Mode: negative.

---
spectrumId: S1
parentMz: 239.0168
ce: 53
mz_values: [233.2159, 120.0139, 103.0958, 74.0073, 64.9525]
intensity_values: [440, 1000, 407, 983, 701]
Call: The ion is C6H11N2O4S2-. A better scan would help confirm this. Eluted at 917 s.

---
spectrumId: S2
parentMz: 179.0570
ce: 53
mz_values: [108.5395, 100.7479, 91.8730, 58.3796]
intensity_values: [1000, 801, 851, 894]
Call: Ion formula probably C7H7N4O2-. A better scan would help confirm this. Much of the strong signal is not assigned to this ion. Eluted at 923 s.

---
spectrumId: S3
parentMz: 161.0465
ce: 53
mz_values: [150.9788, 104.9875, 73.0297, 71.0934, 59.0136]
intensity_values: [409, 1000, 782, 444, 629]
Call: Ion formula probably C7H5N4O-. Another ion of the same compound would help confirm this. Much of the strong signal is not assigned to this ion. Eluted at 926 s.

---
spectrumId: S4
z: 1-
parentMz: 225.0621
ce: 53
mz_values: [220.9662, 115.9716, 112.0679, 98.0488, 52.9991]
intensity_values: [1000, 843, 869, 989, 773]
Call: Ion formula probably C8H9N4O4-. Another ion of the same compound would help confirm this. Much of the strong signal is not assigned to this ion. Eluted at 926 s.

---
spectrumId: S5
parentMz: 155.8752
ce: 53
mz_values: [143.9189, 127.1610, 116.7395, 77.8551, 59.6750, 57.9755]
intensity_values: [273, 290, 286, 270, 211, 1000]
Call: Likely inorganic or metal-containing ion. A better scan would help confirm this. Eluted at 926 s.

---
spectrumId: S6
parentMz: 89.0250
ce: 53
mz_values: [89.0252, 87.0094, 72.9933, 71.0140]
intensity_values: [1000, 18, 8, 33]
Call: Likely formula C3H6O3 ([M-H]-, ion C3H5O3-). Eluted at 929 s.
Peak assignments: 89.0252 C3H5O3- precursor; 72.9933 C2HO3-; 71.0140 C3H3O2-
Possible structures for C3H6O3 [M-H]- (probability): Lactic acid, CC(O)C(=O)O 17%; 1,1-dihydroxypropan-2-one, CC(=O)C(O)O 8%; Dihydroxyacetone, O=C(CO)CO 6%; prop-2-ene-1,1,2-triol, C=C(O)C(O)O 5%; 3,3-dihydroxypropanal, O=CCC(O)O 4%; something else 60%

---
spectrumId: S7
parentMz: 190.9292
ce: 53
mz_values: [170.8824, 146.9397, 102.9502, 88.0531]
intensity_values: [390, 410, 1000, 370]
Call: Likely inorganic or metal-containing ion. Eluted at 929 s.

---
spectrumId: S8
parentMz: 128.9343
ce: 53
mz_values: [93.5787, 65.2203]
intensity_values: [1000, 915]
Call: Likely inorganic or metal-containing ion. A better scan would help confirm this. The spectrum may be mixed. Eluted at 932 s.

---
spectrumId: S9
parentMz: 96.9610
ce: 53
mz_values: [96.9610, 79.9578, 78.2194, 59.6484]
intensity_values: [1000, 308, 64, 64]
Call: Likely inorganic or metal-containing ion. A better scan would help confirm this. Eluted at 933 s.

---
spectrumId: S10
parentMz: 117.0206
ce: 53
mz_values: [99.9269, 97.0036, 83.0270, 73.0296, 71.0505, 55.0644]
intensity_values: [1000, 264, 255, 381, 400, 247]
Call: Ion formula probably C5HN4-. Another ion of the same compound would help confirm this. Much of the strong signal is not assigned to this ion. The spectrum may be mixed. Eluted at 933 s.

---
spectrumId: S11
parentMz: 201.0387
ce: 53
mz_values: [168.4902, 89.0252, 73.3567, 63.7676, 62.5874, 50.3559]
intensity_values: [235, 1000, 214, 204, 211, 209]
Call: Ion formula probably C7H6N4NaO2-. Another ion of the same compound would help confirm this. Much of the strong signal is not assigned to this ion. Eluted at 936 s.

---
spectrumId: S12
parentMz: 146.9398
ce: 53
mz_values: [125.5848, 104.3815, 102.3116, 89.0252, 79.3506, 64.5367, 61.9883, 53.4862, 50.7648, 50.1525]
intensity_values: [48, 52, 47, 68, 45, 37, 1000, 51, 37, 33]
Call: Likely inorganic or metal-containing ion. A better scan would help confirm this. The spectrum may be mixed. Eluted at 939 s.

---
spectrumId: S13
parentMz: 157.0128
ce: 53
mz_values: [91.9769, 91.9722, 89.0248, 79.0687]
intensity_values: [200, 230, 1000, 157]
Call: Ion formula probably C5H2N4NaO-. Another ion of the same compound would help confirm this. Much of the strong signal is not assigned to this ion. Eluted at 939 s.

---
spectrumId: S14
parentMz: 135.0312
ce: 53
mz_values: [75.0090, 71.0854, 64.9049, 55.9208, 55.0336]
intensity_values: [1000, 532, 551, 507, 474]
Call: Ion formula probably C5H3N4O-. The spectrum may be mixed. Eluted at 939 s.

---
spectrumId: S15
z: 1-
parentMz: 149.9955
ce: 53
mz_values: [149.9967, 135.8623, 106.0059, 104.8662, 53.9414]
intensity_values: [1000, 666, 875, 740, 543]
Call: Likely inorganic or metal-containing ion. Eluted at 946 s.

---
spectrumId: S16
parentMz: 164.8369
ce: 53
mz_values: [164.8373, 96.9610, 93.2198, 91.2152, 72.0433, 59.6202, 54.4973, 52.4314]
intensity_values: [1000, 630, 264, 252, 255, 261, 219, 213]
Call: Likely inorganic or metal-containing ion. A better scan would help confirm this. The spectrum may be mixed. Eluted at 946 s.

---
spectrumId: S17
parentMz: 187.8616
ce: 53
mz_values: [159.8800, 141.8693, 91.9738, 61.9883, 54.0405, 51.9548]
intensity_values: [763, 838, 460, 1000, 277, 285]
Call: Likely inorganic or metal-containing ion. A better scan would help confirm this. Eluted at 946 s.

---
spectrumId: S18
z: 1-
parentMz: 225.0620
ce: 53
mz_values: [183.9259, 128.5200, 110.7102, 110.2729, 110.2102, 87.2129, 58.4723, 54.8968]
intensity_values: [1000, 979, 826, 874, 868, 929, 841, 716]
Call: Ion formula probably C8H9N4O4-. Another ion of the same compound would help confirm this. Much of the strong signal is not assigned to this ion. Eluted at 949 s.

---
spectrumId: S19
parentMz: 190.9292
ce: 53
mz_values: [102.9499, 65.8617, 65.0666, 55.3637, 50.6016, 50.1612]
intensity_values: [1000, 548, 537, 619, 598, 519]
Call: Likely inorganic or metal-containing ion. A better scan would help confirm this. Eluted at 952 s.

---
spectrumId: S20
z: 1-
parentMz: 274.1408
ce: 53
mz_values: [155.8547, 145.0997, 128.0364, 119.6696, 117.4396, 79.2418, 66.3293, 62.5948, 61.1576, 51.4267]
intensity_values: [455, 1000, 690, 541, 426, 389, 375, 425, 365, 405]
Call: Ion formula probably C11H20N3O5-. A better scan would help confirm this. Much of the strong signal is not assigned to this ion. Eluted at 953 s.

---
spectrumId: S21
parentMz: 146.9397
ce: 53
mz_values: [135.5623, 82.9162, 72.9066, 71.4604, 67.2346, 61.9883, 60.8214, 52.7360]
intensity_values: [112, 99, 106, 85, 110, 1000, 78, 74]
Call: Likely inorganic or metal-containing ion. A better scan would help confirm this. The spectrum may be mixed. Eluted at 962 s.

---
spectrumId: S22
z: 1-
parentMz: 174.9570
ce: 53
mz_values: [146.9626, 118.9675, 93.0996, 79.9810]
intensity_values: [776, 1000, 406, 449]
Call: Likely inorganic or metal-containing ion. Eluted at 962 s.

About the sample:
Species: Rattus norvegicus
Mass spectrometer: Thermo Q Exactive Orbitrap
Sample metadata: material: serum; treatment: fluoxetine; health: control (group housed); dose: 15 mg/kg/day; time: 3 weeks treatment; chromatography: HILIC; SeQuant ZIC-HILIC (150 x 2.1mm,5um)
Data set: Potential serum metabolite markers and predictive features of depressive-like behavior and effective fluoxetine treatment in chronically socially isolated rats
